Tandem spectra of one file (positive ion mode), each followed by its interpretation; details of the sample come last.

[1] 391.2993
strong (>30%): 123.1168 [C9H15+] 149.0230 391.2981 [C28H39O+ (precursor)]
medium (5-30%): 57.0705 [C4H9+] 69.0703 [C5H9+] 71.0862 [C5H11+] 81.0702 [C6H9+] 95.0857 [C7H11+] 254.0921 267.1732 [C19H23O+] 268.1821 [C19H24O+•] 311.3339
weak (<5%): 63.9402 104.0068 121.1009 135.1164 144.0493 163.9043 184.2392
Interpretation: Ion formula probably C28H39O+. Another ion of the same compound would help confirm this. tR 11.4 min.

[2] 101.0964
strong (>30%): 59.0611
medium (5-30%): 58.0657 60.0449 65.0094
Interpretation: Ion formula probably C6H13O+. May be an in-source fragment. Some main peaks are unassigned, so the spectrum may be mixed. tR 11.7 min.

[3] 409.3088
strong (>30%): 267.1738 [C19H23O+] 268.1812 [C19H24O+•] 409.3095 [C28H41O2+ (precursor)]
medium (5-30%): 59.0498 [C3H7O+] 83.0859 [C6H11+] 123.1168 [C9H15+] 211.1478 [C16H19+] 213.1268 [C15H17O+] 253.1582 [C18H21O+] 269.1868 351.2680 [C25H35O+ (loss of C3H6O)]
weak (<5%): 55.0549 69.0704 81.0704 [C6H9+] 95.0859 [C7H11+] 109.1012 173.0961 [C12H13O+] 185.1319 195.1163 199.1110 227.1427 241.1583 249.1629 251.1783 295.2053 321.2198 391.2990 [C28H39O+ (loss of H2O)]
Interpretation: [M+H]+ of C28H40O2; best candidate, uncertain: 25-hydroxyergosta-4,6,8(14),22-tetraen-3-one, CC(C=CC(C)C(C)(C)O)C1CCC2=C3C=CC4=CC(=O)CCC4(C)C3CCC21C. tR 11.7 min.
Possible structures for C28H40O2 [M+H]+ (probability): 25-hydroxyergosta-4,6,8(14),22-tetraen-3-one, CC(C=CC(C)C(C)(C)O)C1CCC2=C3C=CC4=CC(=O)CCC4(C)C3CCC21C (57%) | none of these (43%)

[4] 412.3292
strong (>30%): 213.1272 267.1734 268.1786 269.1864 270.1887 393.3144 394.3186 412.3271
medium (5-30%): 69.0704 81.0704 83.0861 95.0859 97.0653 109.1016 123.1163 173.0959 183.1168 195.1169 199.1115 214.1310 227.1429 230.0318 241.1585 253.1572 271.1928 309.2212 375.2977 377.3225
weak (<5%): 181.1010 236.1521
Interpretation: Mass differences fit H2O to 394.3186. Fragments with one fitting formula: 123.1163 C9H15+, 109.1016 C8H13+, 97.0653 C6H9O+, 95.0859 C7H11+, 83.0861 C6H11+, 81.0704 C6H9+, 69.0704 C5H9+. No formula scored well. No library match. tR 11.6 min.

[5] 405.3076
strong (>30%): 250.1776 [C13H25NNaO2+] 263.1729 [C13H24N2NaO2+] 405.3107 [C22H42N2NaO3+ (precursor)]
medium (5-30%): 251.1812 264.1756 320.1013 358.3061 373.2374
weak (<5%): 68.9028 217.2510
Interpretation: Ion formula probably C22H42N2NaO3+. tR 11.6 min.

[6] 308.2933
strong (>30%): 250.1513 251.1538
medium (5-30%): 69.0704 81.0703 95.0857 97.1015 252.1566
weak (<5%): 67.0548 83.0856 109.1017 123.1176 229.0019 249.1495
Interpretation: Ion formula probably C20H38NO+. Some main peaks are unassigned, so the spectrum may be mixed. tR 11.5 min.

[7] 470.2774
strong (>30%): 333.1447 334.1537 [C20H20N3O2+] 346.1531 386.1863 [C24H24N3O2+ (loss of C6H12)] 401.2097 [C25H27N3O2+•] 402.2139
medium (5-30%): 332.1380 [C20H18N3O2+] 335.1560 345.1476 [C21H19N3O2+•] 347.1581 358.1529 414.2170 [C26H28N3O2+ (loss of C4H8)]
weak (<5%): 204.2066 215.2335 263.1674 276.1750 318.1229 [C19H16N3O2+] 437.1106
Interpretation: Ion formula probably C30H36N3O2+. tR 11.4 min.

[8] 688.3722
strong (>30%): 225.0905 [C15H13O2+] 254.0919 [C14H12N3O2+] 266.0920 [C15H12N3O2+] 281.1533 [C19H21O2+] 322.1530 [C16H22N2O5+•]
medium (5-30%): 69.0705 [C5H9+] 119.0491 [C8H7O+] 134.0962 [C9H12N+] 151.0389 [C8H7O3+] 173.0592 [C11H9O2+] 197.0951 198.1277 [C14H16N+] 212.0835 213.0901 [C14H13O2+] 215.1060 [C14H15O2+] 229.1227 [C15H17O2+] 243.1011 [C15H15O3+] 252.1736 [C18H22N+] 253.1341 [C16H17N2O+] 267.0988 [C12H15N2O5+] 277.0853 [C18H13O3+] 304.1694 [C21H22NO+] 320.1367 [C16H20N2O5+•] 321.1462 [C16H21N2O5+] 321.1953 [C21H25N2O+] 323.1561 332.1368 333.1482 [C22H21O3+] 334.1540 [C20H20N3O2+] 346.1517 [C18H22N2O5+•] 358.1559 [C22H20N3O2+] 360.1696 [C22H22N3O2+] 397.1907 [C26H25N2O2+] 414.2173 [C26H28N3O2+] 546.2370 [C34H32N3O4+]
weak (<5%): 390.2175 [C24H28N3O2+]
Interpretation: [M+H]+ of C43H49N3O5; a weak lead is C=CC(C)(C)c1[nH]c2cc(CC=C(C)C)ccc2c1C=C1NC(=O)C2(CC(C=Cc3c(O)cc(CC=C(C)C)c(O)c3C=O)C=CC2C)NC1=O or something close to it. Class: Prenol lipids. tR 11.6 min.
Possible structures for C43H49N3O5 [M+H]+ (probability): C=CC(C)(C)c1[nH]c2cc(CC=C(C)C)ccc2c1C=C1NC(=O)C2(CC(C=Cc3c(O)cc(CC=C(C)C)c(O)c3C=O)C=CC2C)NC1=O (21%) | Cryptoechinuline B, C=CC(C)(C)c1[nH]c2cc(CC=C(C)C)ccc2c1C=C1NC(=O)C2(CC(C)C=CC2C=Cc2c(O)cc(CC=C(C)C)c(O)c2C=O)NC1=O (16%) | none of these (63%)

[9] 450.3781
strong (>30%): 341.3042 [C21H41O3+]
medium (5-30%): 57.0341 [C3H5O+] 57.0704 [C4H9+] 61.9585 67.0551 [C5H7+] 71.0862 [C5H11+] 75.0445 [C3H7O2+] 81.0705 [C6H9+] 90.0292 92.1233 95.0858 [C7H11+] 97.1013 [C7H13+] 97.8682 109.1014 [C8H13+] 185.1343 302.0904 342.2122 342.3084
Interpretation: [M+NH4]+ of C24H48O6; a weak lead is 3-(2,3-Dihydroxypropoxy)-2-hydroxypropyl stearate, CCCCCCCCCCCCCCCCCC(=O)OCC(O)COCC(O)CO or something close to it. tR 11.7 min.
Possible structures for C24H48O6 [M+NH4]+ (probability): 3-(2,3-Dihydroxypropoxy)-2-hydroxypropyl stearate, CCCCCCCCCCCCCCCCCC(=O)OCC(O)COCC(O)CO (27%) | CCCCCCCCCCCCCCCCCC(=O)OC(CO)COCC(O)CO (8%) | CC(C)CCCCCCCCCCCCCCC(=O)OCC(O)COCC(O)CO (4%) | none of these (61%)

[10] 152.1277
strong (>30%): 73.0653 [C4H9O+ (piece *CCOCC)] 89.0601 [C4H9O2+ (loss of C2H9NO)] 135.1018 [C6H15O3+ (loss of NH3)]
medium (5-30%): 59.0497 [C3H7O+ (loss of C3H11NO2)] 64.0036 117.0909 [C6H13O2+ (loss of H2O + NH3)]
Interpretation: [M+NH4]+ of C6H14O3, probably 2-(2-Ethoxyethoxy)ethanol, CCOCCOCCO. tR 11.7 min.
Possible structures for C6H14O3 [M+NH4]+ (probability): 2-(2-Ethoxyethoxy)ethanol, CCOCCOCCO (81%) | none of these (19%)

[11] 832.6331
strong (>30%): 89.0601 [C4H9O2+] 133.0857 [C6H13O3+]
medium (5-30%): 71.0860 [C5H11+] 85.1016 [C6H13+] 87.0444 [C4H7O2+]
weak (<5%): 69.0705 73.0654 83.0857 117.0910 [C6H13O2+]
Interpretation: [M+NH4]+ of C42H86O14; a weak lead is CCCCCCCCCCCCCCCCOCCOCCOCCOCCOCCOCCOCCOCCOCCOCCOCCOCCOCCO or something close to it. tR 11.6 min.
Possible structures for C42H86O14 [M+NH4]+ (probability): CCCCCCCCCCCCCCCCOCCOCCOCCOCCOCCOCCOCCOCCOCCOCCOCCOCCOCCO (57%) | none of these (43%)

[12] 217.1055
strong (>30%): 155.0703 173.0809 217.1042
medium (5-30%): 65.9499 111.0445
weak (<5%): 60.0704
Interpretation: Fragments with one fitting formula: 155.0703 C8H11O3+. Ranked ion formulas (unconfirmed): C10H17O5+, score 0.23. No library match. tR 11.5 min.

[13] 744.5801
strong (>30%): 89.0601 [C4H9O2+] 133.0856 [C6H13O3+]
medium (5-30%): 57.0706 [C4H9+] 71.0863 [C5H11+] 73.0653 [C4H9O+] 83.0857 [C6H11+] 85.1017 [C6H13+] 232.7510 237.0498 541.2466
weak (<5%): 87.0445 [C4H7O2+] 88.0592 89.9884
Interpretation: [M+NH4]+ of C38H78O12; a weak lead is CCCCCCCCCCCCCCCCOCCOCCOCCOCCOCCOCCOCCOCCOCCOCCOCCO or something close to it. tR 11.7 min.
Possible structures for C38H78O12 [M+NH4]+ (probability): CCCCCCCCCCCCCCCCOCCOCCOCCOCCOCCOCCOCCOCCOCCOCCOCCO (63%) | none of these (37%)

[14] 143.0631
strong (>30%): 69.0453 [C3H5N2+ (loss of C3H6S)] 143.0631 [C6H11N2S+ (precursor)]
medium (5-30%): 75.0264 [C3H7S+ (loss of C3H4N2)] 93.0369
weak (<5%): 125.0231
Interpretation: Ion C6H11N2S+, likely [M+H]+ of C6H10N2S; structure open. tR 11.7 min.
Possible structures for C6H10N2S [M+H]+ (probability): 3-imidazol-1-ylpropane-1-thiol, SCCCn1ccnc1 (48%) | 1-imidazol-1-ylpropane-2-thiol, CC(S)Cn1ccnc1 (3%) | none of these (49%)

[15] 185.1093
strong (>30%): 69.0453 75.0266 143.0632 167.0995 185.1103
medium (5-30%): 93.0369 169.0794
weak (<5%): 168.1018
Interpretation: Mass differences fit H2O to 167.0995, C3H6 to 143.0632. Fragments with one fitting formula: 69.0453 C3H5N2+. No formula scored well. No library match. tR 11.5 min.

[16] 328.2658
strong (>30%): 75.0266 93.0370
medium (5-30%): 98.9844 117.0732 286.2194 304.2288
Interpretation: Mass differences fit C3H6 to 286.2194. Ranked ion formulas (unconfirmed): C19H38NOS+, score 0.45. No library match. tR 11.6 min.

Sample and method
Listed for the study as a whole: Bacteria, Fungi
Acquired on: Q Exactive Plus
Study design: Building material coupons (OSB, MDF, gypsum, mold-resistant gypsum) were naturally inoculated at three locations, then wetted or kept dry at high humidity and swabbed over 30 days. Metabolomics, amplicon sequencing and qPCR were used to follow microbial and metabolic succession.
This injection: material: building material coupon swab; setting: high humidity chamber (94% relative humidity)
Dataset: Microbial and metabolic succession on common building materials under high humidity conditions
Keywords: metabolomics, built environment
Repository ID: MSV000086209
